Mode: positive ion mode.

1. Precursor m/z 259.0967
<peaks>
259.0969 = 100 = C15H15O4+ precursor
229.0494 = 31 = C13H9O4+ loss of C2H6
227.0706 = 11 = C14H11O3+ loss of CH4O
243.0656 = 11 = C14H11O4+ loss of CH4
217.0491 = 7 = C12H9O4+ loss of C3H6
189.0558 = 6
201.0561 = 6
244.0714 = 5
230.0538 = 5
205.0486 = 4 = C11H9O4+ loss of C4H6
228.0732 = 4
241.0869 = 3 = C15H13O3+ loss of H2O
231.0628 = 3
199.0710 = 2
213.0573 = 2
202.0632 = 2
229.0841 = 2
203.0347 = 2 = C11H7O4+ loss of C4H8
172.0855 = 2
216.0752 = 1
206.0522 = 1
245.0741 = 1
175.0792 = 1
172.0523 = 1
171.0804 = 1
230.0921 = 1
217.0893 = 1
215.0666 = 1
226.0622 = 1
200.0461 = 1
129.0663 = 1
153.0678 = 1
202.0284 = 1
218.0533 = 1
231.1036 = 1
211.8297 = 1
</peaks>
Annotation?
Ion C15H15O4+, likely [M+H]+ of C15H14O4; structure open. RT = 14.6 min.
Structure candidates for C15H14O4 [M+H]+, most likely first: Xanthoxyletin, COc1c2c(cc3oc(=O)ccc13)OC(C)(C)C=C2: 24%; 5-Methoxyseselin, COc1cc2c(c3oc(=O)ccc13)C=CC(C)(C)O2: 7%; none of these: 69%

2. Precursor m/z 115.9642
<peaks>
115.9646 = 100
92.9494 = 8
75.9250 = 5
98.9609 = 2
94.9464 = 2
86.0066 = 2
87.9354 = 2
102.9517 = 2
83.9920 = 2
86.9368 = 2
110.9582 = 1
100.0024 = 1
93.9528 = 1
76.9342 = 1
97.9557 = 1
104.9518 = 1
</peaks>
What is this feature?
Likely inorganic or metal-containing ion. RT = 14.7 min

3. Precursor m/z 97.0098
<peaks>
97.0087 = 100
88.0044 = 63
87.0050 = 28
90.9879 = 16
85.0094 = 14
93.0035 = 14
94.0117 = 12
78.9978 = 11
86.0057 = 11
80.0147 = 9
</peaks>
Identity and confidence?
The ion is C2H3F2O2+. A better scan would help confirm this. RT = 14.7 min

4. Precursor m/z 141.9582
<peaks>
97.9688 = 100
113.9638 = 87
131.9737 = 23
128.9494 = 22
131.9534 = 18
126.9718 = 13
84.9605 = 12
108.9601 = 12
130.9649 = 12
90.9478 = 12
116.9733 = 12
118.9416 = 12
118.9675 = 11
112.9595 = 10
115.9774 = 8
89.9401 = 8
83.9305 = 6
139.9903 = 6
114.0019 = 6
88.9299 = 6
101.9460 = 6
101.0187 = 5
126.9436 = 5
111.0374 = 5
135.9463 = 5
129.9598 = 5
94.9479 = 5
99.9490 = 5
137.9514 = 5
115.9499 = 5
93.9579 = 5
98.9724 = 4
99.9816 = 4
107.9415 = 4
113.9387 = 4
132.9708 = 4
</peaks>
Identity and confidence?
Likely inorganic or metal-containing ion. RT = 14.7 min

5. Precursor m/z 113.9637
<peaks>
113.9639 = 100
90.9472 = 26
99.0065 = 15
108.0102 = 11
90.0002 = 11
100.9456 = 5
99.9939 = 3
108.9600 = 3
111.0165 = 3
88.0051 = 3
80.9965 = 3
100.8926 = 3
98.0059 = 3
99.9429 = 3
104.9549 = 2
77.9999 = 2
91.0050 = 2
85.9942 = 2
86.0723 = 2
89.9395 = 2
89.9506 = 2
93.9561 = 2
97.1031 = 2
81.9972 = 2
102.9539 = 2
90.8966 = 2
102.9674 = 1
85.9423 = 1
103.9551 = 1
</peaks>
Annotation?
Reads as iron adduct ion (FeC2H4NO+). RT = 14.7 min

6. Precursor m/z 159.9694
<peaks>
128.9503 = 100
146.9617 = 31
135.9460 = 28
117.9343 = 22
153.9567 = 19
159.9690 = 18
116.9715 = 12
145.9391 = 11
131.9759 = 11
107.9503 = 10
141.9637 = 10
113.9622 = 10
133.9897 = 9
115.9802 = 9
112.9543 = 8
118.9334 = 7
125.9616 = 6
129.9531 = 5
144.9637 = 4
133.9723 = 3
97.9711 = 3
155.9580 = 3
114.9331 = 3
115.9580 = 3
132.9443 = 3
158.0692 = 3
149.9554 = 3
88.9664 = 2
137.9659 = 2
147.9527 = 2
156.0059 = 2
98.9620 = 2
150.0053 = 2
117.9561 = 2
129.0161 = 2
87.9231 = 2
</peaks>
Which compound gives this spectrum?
Likely inorganic or metal-containing ion. RT = 14.9 min

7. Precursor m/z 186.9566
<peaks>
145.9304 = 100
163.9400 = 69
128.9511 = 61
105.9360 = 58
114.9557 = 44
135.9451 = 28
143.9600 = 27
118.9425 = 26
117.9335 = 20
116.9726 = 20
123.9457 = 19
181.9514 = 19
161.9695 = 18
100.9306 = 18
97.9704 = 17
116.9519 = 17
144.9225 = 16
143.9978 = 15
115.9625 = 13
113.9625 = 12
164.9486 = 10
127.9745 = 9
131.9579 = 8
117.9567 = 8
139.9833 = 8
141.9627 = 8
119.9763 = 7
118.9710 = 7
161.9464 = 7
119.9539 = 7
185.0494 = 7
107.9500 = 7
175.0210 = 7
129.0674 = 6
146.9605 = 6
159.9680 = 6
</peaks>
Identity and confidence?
Likely inorganic or metal-containing ion. RT = 15.0 min

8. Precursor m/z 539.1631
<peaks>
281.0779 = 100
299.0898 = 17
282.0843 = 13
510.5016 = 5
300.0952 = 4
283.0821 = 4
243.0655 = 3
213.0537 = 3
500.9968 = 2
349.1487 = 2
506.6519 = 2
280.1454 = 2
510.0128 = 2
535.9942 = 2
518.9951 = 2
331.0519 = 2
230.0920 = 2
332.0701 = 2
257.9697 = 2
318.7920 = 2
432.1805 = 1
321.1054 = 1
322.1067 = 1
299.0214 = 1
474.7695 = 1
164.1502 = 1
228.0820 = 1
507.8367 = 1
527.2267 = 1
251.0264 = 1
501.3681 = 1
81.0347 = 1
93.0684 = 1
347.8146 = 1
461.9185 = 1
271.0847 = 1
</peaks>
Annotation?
Formula candidates: C22H27N4O12+ (score 0.17, explains 73%). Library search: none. RT = 15.0 min

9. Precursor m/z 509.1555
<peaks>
281.0794 = 100 = C15H14NaO4+
251.0681 = 51 = C14H12NaO3+
282.0814 = 13
299.0878 = 9
252.0696 = 8
269.0797 = 7
300.0931 = 3
401.1145 = 3
283.0802 = 3
253.0687 = 3
270.0827 = 2
402.1078 = 2
281.0303 = 1
213.0572 = 1
243.0673 = 1
386.2470 = 1
386.1384 = 1
</peaks>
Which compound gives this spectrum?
Tentative composition C29H26NaO7+. A better scan would help confirm this. RT = 15.0 min

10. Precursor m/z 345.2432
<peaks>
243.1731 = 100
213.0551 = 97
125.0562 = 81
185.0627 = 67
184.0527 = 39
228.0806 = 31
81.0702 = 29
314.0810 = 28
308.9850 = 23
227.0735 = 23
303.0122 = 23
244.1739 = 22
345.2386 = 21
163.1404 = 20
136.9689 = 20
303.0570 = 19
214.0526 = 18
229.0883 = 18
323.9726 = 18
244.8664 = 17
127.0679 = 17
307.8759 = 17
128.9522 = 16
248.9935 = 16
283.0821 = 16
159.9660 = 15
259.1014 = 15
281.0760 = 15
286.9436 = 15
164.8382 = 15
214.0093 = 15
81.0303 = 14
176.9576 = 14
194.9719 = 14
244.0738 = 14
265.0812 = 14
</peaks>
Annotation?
Tentative composition C22H33O3+. Some main peaks are unassigned, so the spectrum may be mixed. RT = 15.0 min

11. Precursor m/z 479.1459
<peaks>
251.0684 = 100 = C14H12NaO3+
269.0793 = 17 = C14H14NaO4+
252.0704 = 12
230.0877 = 3
185.0612 = 3
171.0825 = 3
207.2496 = 2
426.2695 = 2
210.8184 = 2
363.1034 = 2
213.0471 = 2
270.0773 = 2
350.1654 = 2
189.8658 = 2
293.9453 = 2
297.9934 = 2
189.9682 = 2
175.0380 = 2
228.0798 = 2
310.8949 = 2
321.0034 = 2
405.1971 = 2
206.9448 = 2
284.8193 = 2
345.0532 = 2
173.1803 = 2
221.0789 = 2
368.1235 = 2
409.8854 = 2
92.9412 = 2
184.9779 = 2
244.0691 = 2
439.7267 = 2
195.0963 = 1
215.0600 = 1
417.0536 = 1
</peaks>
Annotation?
Tentative composition C28H24NaO6+. A better scan would help confirm this. RT = 15.0 min

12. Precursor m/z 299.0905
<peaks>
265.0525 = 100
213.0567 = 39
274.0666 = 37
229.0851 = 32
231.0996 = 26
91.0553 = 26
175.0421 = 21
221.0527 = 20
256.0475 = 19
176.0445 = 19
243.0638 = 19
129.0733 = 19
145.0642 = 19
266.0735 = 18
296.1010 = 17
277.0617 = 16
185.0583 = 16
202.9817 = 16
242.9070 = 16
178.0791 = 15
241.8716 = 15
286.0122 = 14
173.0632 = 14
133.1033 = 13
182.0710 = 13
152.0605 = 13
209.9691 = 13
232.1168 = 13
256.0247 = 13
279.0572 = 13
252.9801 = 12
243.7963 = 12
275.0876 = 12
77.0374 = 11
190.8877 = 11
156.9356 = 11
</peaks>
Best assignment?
The ion is C17H15O5+. A better scan would help confirm this. Some main peaks are unassigned, so the spectrum may be mixed. RT = 15.0 min

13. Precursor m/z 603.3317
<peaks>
349.1423 = 100
345.2418 = 75 = C22H33O3+
346.2437 = 30
243.1743 = 28 = C17H23O+
213.0567 = 27
243.0679 = 13
281.0830 = 13
374.0154 = 8
125.0561 = 8
280.1300 = 7
347.2469 = 6
343.2239 = 5 = C20H32NaO3+
203.1775 = 5
261.1889 = 5
386.1144 = 5
312.1355 = 4
133.1086 = 4
163.1451 = 4
187.0391 = 4 = C11H7O3+
365.4334 = 4
375.0425 = 4
480.2297 = 4
126.0602 = 4
175.1512 = 4
244.1786 = 4
320.9807 = 4
580.5303 = 4
161.1314 = 3
232.7997 = 3
283.7659 = 3
334.9949 = 3
155.0883 = 3
298.9291 = 3
479.1952 = 3
567.7570 = 3
389.0324 = 3
</peaks>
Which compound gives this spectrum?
Tentative composition C35H48NaO7+. RT = 15.0 min

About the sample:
Organism or sample type: Citrus sinensis
Acquired on: maXis 4G
Preparation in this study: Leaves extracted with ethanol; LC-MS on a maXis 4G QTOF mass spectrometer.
Method: maXis 4G LC-MS
Extract: ethanol
Material: leaf
Data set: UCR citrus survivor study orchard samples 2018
